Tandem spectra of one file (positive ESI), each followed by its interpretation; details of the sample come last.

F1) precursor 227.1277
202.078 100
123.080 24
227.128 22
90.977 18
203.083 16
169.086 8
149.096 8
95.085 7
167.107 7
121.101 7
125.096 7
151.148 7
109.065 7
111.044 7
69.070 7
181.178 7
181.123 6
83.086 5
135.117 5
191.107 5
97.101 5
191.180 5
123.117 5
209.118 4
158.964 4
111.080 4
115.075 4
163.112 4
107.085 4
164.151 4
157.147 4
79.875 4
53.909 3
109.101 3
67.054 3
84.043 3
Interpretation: C12H19O4+; most likely C12H18O4 as [M+H]+. No structure assigned. Much of the strong signal is not assigned to this ion. Retention time: 688 s.

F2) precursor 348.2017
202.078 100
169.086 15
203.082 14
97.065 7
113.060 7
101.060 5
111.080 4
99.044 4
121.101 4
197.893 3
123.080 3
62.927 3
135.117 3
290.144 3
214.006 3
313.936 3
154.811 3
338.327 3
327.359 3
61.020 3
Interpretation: Fragments with one fitting formula: 113.060 C6H9O2+, 101.060 C5H9O2+, 97.065 C6H9O+. No formula scored well. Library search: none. Retention time: 688 s.

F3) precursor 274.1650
202.078 100
239.128 54 C13H19O4+
257.138 27 C13H21O5+
193.123 25 C12H17O2+
221.117 23 C13H17O3+
113.060 18 C6H9O2+
211.132 17 C12H19O3+
111.080 17 C7H11O+
101.060 16 C5H9O2+
203.083 14
274.166 11 precursor
111.044 10 C6H7O2+
109.065 9 C7H9O+
169.122 8 C10H17O2+
175.111 5 C12H15O+
183.138 5 C11H19O2+
258.125 5
203.106 5 C13H15O2+
127.858 4
88.076 4
256.263 4
251.118 4
57.031 4
222.223 3
Interpretation: C13H24NO5+; most likely C13H20O5 as [M+NH4]+. No structure assigned. Confidence 0.89. Retention time: 688 s.

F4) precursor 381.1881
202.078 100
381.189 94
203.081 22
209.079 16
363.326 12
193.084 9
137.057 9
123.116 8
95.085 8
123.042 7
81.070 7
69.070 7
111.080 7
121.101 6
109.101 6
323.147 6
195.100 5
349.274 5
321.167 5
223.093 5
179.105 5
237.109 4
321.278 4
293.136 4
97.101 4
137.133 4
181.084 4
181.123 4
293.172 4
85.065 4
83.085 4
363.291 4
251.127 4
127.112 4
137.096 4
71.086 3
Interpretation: C18H30NaO7+; most likely C18H30O7 as [M+Na]+. No structure assigned. Retention time: 689 s.

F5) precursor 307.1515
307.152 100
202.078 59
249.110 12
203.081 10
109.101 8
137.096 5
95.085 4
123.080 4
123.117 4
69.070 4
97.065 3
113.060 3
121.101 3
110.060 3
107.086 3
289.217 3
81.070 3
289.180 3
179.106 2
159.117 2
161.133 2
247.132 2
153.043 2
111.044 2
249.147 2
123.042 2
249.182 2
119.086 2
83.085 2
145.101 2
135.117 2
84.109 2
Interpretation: Best ion formula, uncertain: C15H24NaO5+. Retention time: 689 s.

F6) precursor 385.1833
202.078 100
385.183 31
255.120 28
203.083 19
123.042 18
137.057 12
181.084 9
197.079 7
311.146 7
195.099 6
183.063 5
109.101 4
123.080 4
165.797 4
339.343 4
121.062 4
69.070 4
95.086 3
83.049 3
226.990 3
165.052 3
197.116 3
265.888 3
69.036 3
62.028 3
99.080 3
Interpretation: Best ion formula, uncertain: C17H30NaO8+. Retention time: 690 s.

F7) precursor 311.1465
311.147 100 precursor
202.078 81
123.042 19 C5H8NaO2+
237.110 16 C11H18NaO4+
69.070 12 C5H9+
109.101 12 C8H13+
95.085 12 C7H11+
83.086 11 C6H11+
81.070 10 C6H9+
181.084 9 C8H14NaO3+
203.083 9
123.117 9 C9H15+
137.058 7 C6H10NaO2+
123.080 7 C8H11O+
97.101 6 C7H13+
193.084 6 C9H14NaO3+
253.141 6 C12H22NaO4+
179.068 5 C8H12NaO3+
111.080 5 C7H11O+
97.065 5 C6H9O+
149.133 5 C11H17+
121.101 5 C9H13+
113.060 4 C6H9O2+
135.117 4 C10H15+
57.070 4 C4H9+
253.105 4 C11H18NaO5+
113.096 4 C7H13O+
139.112 4 C9H15O+
138.065 4
67.054 4 C5H7+
93.070 4 C7H9+
107.085 4 C8H11+
125.096 3 C8H13O+
111.117 3
137.096 3
279.232 3
Interpretation: Best ion formula, uncertain: C14H24NaO6+. Confidence 0.65. Retention time: 690 s.

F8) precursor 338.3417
338.342 100 precursor
202.078 33
321.315 23 C22H41O+
97.101 19 C7H13+
83.086 19 C6H11+
303.305 14 C22H39+
69.070 14 C5H9+
111.117 10 C8H15+
57.070 10 C4H9+
95.086 9 C7H11+
135.117 9 C10H15+
71.086 9 C5H11+
81.070 9 C6H9+
114.091 9 C6H12NO+
109.101 8 C8H13+
121.101 6 C9H13+
100.076 6 C5H10NO+
149.132 6 C11H17+
123.117 5 C9H15+
85.101 5 C6H13+
125.096 5 C8H13O+
128.107 4 C7H14NO+
203.081 4
125.133 4 C9H17+
111.081 4 C7H11O+
97.065 4 C6H9O+
163.148 4 C12H19+
107.086 3 C8H11+
142.123 3 C8H16NO+
139.112 3 C9H15O+
156.138 3 C9H18NO+
268.263 3 C17H34NO+
93.070 3 C7H9+
67.054 2 C5H7+
55.054 2 C4H7+
240.232 2 C15H30NO+
Interpretation: Ion formula C22H44NO+; adduct and structure open. Confidence 0.99. Retention time: 690 s.

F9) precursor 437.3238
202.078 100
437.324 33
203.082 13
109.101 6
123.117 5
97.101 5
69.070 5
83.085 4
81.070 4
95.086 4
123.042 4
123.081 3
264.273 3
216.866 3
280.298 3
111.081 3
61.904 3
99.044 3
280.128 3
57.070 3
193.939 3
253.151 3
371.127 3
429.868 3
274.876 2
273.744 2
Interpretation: Fragments with one fitting formula: 123.117 C9H15+, 109.101 C8H13+, 97.101 C7H13+. Candidate ion formulas, none certain: C30H45S+, score 0.12. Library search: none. Retention time: 691 s.

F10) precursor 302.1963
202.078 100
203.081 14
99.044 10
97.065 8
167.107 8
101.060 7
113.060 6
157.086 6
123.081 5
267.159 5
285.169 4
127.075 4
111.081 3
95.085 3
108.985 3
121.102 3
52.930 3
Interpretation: Best ion formula, uncertain: C15H28NO5+. Much of the strong signal is not assigned to this ion. Retention time: 693 s.

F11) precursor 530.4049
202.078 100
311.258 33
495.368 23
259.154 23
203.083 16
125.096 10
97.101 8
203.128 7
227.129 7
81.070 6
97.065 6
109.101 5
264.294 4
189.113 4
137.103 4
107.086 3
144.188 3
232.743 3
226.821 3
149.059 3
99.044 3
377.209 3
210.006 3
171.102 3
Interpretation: Ion formula C29H56NO7+; adduct and structure open. This scan alone may not settle the call. Retention time: 694 s.

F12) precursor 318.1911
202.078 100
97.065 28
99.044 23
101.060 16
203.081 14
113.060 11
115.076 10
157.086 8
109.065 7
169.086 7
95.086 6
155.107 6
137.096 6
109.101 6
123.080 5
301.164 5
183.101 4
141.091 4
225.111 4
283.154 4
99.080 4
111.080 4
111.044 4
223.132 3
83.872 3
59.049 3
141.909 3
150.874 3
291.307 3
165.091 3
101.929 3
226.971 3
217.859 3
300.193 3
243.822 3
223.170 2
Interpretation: Best ion formula, uncertain: C15H28NO6+. The call may need more than this one scan. Much of the strong signal is not assigned to this ion. Retention time: 694 s.

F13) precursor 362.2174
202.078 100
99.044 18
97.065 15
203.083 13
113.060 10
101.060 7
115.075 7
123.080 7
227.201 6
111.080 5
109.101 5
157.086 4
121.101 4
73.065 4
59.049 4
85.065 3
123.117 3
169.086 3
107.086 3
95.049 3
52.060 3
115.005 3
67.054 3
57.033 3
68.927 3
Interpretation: Best ion formula, uncertain: C17H32NO7+. This ion alone may not settle the call. Much of the strong signal is not assigned to this ion. Retention time: 694 s.

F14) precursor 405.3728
405.373 100 precursor
202.078 50
137.096 20 C9H13O+
109.101 18 C8H13+
69.070 15 C5H9+
123.117 14 C9H15+
139.112 12 C9H15O+
89.060 12
83.086 9 C6H11+
203.082 8
95.085 7 C7H11+
387.363 7 C27H47O+
97.101 7 C7H13+
133.086 6
121.101 6 C9H13+
151.148 6 C11H19+
137.132 6 C10H17+
57.070 6 C4H9+
111.117 5 C8H15+
135.117 5 C10H15+
149.132 5 C11H17+
151.111 5 C10H15O+
107.085 5 C8H11+
195.123 5
71.086 4 C5H11+
163.148 4 C12H19+
123.080 4 C8H11O+
263.238 4 C18H31O+
165.127 3 C11H17O+
261.221 3 C18H29O+
85.101 3 C6H13+
179.143 3 C12H19O+
191.180 3 C14H23+
111.080 3 C7H11O+
97.065 3 C6H9O+
205.196 3 C15H25+
Interpretation: Best ion formula, uncertain: C27H49O2+. Confidence 0.82. Retention time: 694 s.

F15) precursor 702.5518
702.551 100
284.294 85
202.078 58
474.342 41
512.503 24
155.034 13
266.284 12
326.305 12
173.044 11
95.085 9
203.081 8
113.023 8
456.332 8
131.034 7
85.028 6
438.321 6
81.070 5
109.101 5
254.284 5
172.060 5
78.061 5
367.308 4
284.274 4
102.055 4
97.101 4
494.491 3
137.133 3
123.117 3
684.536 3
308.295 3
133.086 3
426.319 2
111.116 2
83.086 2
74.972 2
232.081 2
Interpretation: Fragments with one fitting formula: 172.060 C7H10NO4+, 155.034 C7H7O4+, 131.034 C5H7O4+, 113.023 C5H5O3+, 109.101 C8H13+, 95.085 C7H11+, 85.028 C4H5O2+, 81.070 C6H9+. No formula scored well. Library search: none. Retention time: 695 s.

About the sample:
Listed for the study as a whole: Synechococcus, environmental samples
Mass spectrometer: Orbitrap Exploris 480
Study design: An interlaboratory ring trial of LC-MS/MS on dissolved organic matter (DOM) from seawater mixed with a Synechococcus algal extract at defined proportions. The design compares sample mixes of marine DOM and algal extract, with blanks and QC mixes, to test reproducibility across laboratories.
Preparation in this study: Seawater DOM extracted by PPL SPE, mixed with Synechococcus methanol extract, redissolved in 50% methanol. Hypersil Gold C18 column, water/acetonitrile with 0.1% formic acid gradient, Orbitrap Exploris 480, HESI positive mode, MS2 DDA.
Sample metadata: material: DOM extract with medium algal extract (15 ug); method: Pos mode, MS2, Orbitrap Exploris 480, C18
Title: DOM Interlab Ring Trial LCMS - Lab 26
